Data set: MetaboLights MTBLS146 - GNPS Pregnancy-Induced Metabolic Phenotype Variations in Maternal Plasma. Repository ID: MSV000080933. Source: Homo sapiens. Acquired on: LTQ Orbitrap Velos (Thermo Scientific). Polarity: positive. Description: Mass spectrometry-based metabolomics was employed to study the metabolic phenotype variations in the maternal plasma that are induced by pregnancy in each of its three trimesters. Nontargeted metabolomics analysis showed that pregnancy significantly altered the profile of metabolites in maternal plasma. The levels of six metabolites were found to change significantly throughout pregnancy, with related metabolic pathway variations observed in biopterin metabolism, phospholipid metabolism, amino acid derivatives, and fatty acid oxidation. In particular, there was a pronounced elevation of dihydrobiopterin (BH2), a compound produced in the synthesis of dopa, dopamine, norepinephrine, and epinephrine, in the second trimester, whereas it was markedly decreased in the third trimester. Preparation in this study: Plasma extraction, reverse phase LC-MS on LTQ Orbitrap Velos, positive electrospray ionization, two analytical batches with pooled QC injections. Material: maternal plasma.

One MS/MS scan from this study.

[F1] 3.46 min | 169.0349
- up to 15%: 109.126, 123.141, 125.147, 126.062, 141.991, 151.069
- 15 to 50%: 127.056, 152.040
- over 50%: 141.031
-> Ion formula C5H5N4O3+; adduct and structure open. This scan alone may not settle the call. Much of the strong signal is not assigned to this ion.
